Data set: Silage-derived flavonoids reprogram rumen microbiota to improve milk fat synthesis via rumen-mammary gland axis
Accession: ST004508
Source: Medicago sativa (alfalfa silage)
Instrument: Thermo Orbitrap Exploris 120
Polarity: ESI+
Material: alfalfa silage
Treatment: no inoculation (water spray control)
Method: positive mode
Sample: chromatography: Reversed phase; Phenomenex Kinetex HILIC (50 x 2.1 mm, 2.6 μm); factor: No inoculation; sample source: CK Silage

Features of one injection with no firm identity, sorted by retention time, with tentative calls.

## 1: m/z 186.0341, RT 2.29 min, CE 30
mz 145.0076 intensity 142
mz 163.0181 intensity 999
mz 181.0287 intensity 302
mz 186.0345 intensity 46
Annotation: Reads as metal adduct ion. (p = 0.63)

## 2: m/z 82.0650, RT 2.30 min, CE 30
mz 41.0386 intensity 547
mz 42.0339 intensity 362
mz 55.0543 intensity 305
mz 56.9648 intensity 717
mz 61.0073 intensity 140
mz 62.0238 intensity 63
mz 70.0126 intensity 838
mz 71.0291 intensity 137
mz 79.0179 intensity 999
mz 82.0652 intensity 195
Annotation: Best ion formula, uncertain: C5H8N+. This ion alone may not settle the call. Much of the strong signal is not assigned to this ion. The spectrum may be mixed.

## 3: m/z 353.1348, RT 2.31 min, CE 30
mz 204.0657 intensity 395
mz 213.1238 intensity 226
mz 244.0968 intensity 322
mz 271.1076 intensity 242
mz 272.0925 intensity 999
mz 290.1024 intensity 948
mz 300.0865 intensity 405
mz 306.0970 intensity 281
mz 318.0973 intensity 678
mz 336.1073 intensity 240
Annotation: Best ion formula, uncertain: C16H21N2O7+. (p = 0.59).
Peaks: 336.1073 C16H18NO7+ | 318.0973 C16H16NO6+ | 306.0970 C15H16NO6+ | 300.0865 C16H14NO5+ | 290.1024 C15H16NO5+ | 272.0925 C15H14NO4+ | 271.1076 C15H15N2O3+ | 244.0968 C14H14NO3+ | 213.1238 C10H17N2O3+ | 204.0657 C11H10NO3+

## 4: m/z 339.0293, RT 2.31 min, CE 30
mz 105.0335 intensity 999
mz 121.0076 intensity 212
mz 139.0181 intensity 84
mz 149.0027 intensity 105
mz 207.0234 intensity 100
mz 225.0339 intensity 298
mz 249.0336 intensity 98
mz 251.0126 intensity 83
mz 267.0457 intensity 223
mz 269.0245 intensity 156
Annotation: Formula: undetermined. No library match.

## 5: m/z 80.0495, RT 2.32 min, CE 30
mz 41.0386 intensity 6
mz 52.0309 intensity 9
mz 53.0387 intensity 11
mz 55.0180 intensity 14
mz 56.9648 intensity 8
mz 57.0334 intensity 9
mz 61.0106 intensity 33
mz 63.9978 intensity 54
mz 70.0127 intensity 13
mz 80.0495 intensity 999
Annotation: Best ion formula, uncertain: C5H6N+.

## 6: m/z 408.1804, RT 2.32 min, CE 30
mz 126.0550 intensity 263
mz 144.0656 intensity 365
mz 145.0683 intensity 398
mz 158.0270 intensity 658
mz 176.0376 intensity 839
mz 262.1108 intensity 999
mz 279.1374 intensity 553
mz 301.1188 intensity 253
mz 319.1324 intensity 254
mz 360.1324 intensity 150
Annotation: Best ion formula, uncertain: C16H30N3O7S+. (p = 0.65).
Peaks: 319.1324 C13H23N2O5S+ | 279.1374 C11H23N2O4S+ | 262.1108 C11H20NO4S+ | 176.0376 C6H10NO3S+ | 158.0270 C6H8NO2S+ | 145.0683 C7H13OS+ | 144.0656 C6H10NO3+ | 126.0550 C6H8NO2+

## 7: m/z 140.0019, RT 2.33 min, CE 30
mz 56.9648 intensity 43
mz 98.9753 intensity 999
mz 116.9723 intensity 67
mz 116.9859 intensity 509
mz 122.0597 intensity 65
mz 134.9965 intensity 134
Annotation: Reads as inorganic or metal-containing ion. (p = 0.80)

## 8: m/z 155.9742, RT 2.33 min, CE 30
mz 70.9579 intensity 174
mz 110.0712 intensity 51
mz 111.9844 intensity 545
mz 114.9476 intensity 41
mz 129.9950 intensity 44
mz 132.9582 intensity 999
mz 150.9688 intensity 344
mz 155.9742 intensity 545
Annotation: Reads as inorganic or metal-containing ion. (p = 0.80)

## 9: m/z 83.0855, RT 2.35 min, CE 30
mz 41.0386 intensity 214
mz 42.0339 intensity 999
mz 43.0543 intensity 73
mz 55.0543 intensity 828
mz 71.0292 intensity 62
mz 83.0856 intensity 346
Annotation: Ion formula C6H11+; adduct and structure open. (p = 0.96).
Peaks: 83.0856 C6H11+ precursor | 55.0543 C4H7+ | 43.0543 C3H7+ | 41.0386 C3H5+

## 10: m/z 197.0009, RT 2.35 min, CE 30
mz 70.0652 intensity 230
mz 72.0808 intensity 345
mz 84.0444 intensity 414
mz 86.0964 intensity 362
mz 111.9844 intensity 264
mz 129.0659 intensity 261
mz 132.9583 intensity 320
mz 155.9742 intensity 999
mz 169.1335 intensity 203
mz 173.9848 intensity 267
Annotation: Formula: undetermined. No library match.

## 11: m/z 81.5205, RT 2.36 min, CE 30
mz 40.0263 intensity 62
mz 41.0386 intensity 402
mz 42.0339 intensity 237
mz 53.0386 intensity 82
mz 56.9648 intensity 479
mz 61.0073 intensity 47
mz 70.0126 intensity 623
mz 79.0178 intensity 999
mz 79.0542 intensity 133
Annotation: Formula: undetermined. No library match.

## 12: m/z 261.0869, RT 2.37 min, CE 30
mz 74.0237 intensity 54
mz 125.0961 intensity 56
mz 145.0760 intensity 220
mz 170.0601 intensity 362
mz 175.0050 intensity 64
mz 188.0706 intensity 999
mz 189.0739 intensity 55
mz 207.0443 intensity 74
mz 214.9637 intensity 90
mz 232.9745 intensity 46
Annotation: [M+H]+ of C13H12N2O4; best candidate, uncertain: O=C(O)C1Cc2c([nH]c3ccccc23)C(C(=O)O)N1. (p = 0.70).
Peaks: 188.0706 C11H10NO2+ | 170.0601 C11H8NO+ | 145.0760 C9H9N2+ | 74.0237 C2H4NO2+
Possible structures for C13H12N2O4 [M+H]+ (probability): O=C(O)C1Cc2c([nH]c3ccccc23)C(C(=O)O)N1 (0.70) | other (0.30)

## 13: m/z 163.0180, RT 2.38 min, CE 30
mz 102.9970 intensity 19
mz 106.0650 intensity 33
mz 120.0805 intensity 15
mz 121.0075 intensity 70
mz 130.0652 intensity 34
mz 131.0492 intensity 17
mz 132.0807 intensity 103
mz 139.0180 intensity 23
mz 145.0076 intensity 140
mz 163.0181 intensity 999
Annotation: Mass differences fit H2O to 145.0076, C2H2O to 121.0075, C2H4O2 to 102.9970. Formula: undetermined. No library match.

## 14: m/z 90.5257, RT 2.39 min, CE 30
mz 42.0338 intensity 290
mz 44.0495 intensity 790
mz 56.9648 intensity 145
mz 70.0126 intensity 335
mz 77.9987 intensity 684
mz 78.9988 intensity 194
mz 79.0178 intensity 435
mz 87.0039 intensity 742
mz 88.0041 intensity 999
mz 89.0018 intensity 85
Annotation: Formula: undetermined. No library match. The spectrum may be mixed.

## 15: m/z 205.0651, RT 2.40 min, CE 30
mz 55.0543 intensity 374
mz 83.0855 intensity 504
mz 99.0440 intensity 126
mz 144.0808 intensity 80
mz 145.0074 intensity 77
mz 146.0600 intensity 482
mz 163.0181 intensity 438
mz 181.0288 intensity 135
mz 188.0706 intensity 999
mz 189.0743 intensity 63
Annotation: Probably not a sample metabolite as such: calcium adduct ion, CaC9H13N2O+. (p = 0.51)

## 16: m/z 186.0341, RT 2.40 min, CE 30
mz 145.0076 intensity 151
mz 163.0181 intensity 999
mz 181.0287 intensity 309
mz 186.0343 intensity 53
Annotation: Reads as metal adduct ion. (p = 0.63)

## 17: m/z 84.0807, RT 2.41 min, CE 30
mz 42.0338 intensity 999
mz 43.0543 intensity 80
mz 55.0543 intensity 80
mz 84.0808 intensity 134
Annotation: C5H10N+; most likely C5H9N as [M+H]+. No structure assigned. Class: Organonitrogen compounds. (p = 0.89).
Peaks: 84.0808 C5H10N+ precursor | 55.0543 C4H7+ | 43.0543 C3H7+ | 42.0338 C2H4N+
Possible structures for C5H9N [M+H]+ (probability): Isovaleronitrile, CC(C)CC#N (0.32) | other (0.68)

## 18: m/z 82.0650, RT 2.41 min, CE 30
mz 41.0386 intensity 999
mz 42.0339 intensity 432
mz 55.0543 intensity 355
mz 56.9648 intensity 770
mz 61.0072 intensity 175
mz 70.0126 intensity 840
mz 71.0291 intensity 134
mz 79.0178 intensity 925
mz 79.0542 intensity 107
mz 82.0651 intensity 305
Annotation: Best ion formula, uncertain: C5H8N+. The call may need more than this one scan. Much of the strong signal is not assigned to this ion. The spectrum may be mixed.

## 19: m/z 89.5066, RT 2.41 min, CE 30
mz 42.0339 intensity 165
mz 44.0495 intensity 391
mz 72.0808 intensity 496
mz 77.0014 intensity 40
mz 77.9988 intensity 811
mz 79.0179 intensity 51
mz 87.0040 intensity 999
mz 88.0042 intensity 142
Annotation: Formula: undetermined. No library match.

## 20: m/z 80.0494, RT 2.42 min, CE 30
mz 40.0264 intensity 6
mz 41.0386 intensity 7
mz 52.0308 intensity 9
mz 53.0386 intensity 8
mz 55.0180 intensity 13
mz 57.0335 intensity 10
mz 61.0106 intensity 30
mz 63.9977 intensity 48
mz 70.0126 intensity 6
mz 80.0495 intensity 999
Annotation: Best ion formula, uncertain: C5H6N+.

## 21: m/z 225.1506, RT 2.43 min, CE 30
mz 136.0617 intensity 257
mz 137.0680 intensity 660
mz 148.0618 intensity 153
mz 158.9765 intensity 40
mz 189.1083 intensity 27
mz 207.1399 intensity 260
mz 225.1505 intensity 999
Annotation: Mass differences fit H2O to 207.1399. Formula: undetermined. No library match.

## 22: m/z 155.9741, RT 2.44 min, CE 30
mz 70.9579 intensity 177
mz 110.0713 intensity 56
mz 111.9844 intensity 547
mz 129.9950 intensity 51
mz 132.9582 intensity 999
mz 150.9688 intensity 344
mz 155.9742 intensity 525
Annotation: Reads as inorganic or metal-containing ion. (p = 0.80)

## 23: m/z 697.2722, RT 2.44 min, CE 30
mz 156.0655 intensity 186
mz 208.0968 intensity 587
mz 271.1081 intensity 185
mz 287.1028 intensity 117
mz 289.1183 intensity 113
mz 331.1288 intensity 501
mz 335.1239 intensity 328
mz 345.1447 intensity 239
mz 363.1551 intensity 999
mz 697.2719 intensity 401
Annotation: Low-mass fragments fit 156.0655 C7H10NO3+. Formula: undetermined. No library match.

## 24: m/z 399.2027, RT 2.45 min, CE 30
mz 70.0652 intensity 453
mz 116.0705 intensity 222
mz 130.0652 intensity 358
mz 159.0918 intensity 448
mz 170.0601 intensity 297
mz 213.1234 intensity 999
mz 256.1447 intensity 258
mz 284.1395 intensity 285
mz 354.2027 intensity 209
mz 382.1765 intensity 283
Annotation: Likely NC(Cc1c[nH]c2ccccc12)C(=O)N1CCCC1C(=O)N1CCCC1C(=O)O or a close isomer (C21H26N4O4, [M+H]+). Class: Polypeptides. (p = 0.75).
Peaks: 382.1765 C21H24N3O4+ | 284.1395 C16H18N3O2+ | 256.1447 C15H18N3O+ | 213.1234 C10H17N2O3+ | 170.0601 C11H8NO+ | 159.0918 C10H11N2+ | 130.0652 C9H8N+ | 116.0705 C5H10NO2+ | 70.0652 C4H8N+
Possible structures for C21H26N4O4 [M+H]+ (probability): NC(Cc1c[nH]c2ccccc12)C(=O)N1CCCC1C(=O)N1CCCC1C(=O)O (0.75) | other (0.25)

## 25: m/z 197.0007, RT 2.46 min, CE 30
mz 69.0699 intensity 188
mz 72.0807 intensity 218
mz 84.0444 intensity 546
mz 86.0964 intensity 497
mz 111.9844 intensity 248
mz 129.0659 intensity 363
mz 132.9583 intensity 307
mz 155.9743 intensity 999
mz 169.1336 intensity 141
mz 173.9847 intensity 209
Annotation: Formula: undetermined. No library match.

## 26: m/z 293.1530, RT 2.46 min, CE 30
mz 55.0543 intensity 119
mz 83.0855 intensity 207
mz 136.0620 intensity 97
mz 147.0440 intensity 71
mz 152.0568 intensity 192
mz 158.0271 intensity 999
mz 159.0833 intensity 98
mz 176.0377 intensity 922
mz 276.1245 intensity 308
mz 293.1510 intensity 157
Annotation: Low-mass fragments fit 136.0620 C5H6N5+, 83.0855 C6H11+, 55.0543 C4H7+. Formula: undetermined. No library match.

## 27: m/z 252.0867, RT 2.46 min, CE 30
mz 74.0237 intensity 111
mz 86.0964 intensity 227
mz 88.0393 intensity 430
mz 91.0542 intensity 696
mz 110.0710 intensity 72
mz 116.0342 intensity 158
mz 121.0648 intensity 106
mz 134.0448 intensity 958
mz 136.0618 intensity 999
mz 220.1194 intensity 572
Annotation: Ion formula C12H14NO5+; adduct and structure open. Class: Carboxylic acids and derivatives. (p = 0.99).
Peaks: 134.0448 C4H8NO4+ | 121.0648 C8H9O+ | 116.0342 C4H6NO3+ | 91.0542 C7H7+ | 88.0393 C3H6NO2+ | 74.0237 C2H4NO2+

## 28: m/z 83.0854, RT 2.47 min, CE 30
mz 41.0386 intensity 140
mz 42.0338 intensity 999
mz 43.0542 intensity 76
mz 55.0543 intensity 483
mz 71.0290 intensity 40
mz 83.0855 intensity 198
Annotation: Ion formula C6H11+; adduct and structure open. Much of the strong signal is not assigned to this ion.

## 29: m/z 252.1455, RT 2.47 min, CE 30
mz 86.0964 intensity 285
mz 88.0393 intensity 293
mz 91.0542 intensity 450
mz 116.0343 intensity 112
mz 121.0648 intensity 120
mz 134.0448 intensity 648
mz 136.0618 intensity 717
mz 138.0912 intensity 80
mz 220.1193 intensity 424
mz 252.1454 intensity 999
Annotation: Mass differences fit CH4O to 220.1193. Low-mass fragments fit 136.0618 C5H6N5+, 91.0542 C7H7+, 88.0393 C3H6NO2+, 86.0964 C5H12N+. Commonly read as 136.0618 (protonated adenine), 91.0542 (benzyl or tropylium), 86.0964 (leucine or isoleucine immonium), though other structures fit. Formula: undetermined. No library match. The spectrum may be mixed.

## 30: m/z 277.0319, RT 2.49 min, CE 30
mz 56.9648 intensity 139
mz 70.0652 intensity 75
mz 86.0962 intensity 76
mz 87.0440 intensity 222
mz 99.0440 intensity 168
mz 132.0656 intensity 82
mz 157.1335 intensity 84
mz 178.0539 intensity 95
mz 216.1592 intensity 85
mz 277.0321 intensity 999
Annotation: Low-mass fragments fit 132.0656 C5H10NO3+, 99.0440 C5H7O2+, 87.0440 C4H7O2+, 70.0652 C4H8N+. Commonly read as 70.0652 (proline immonium), though other structures fit. Formula: undetermined. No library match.
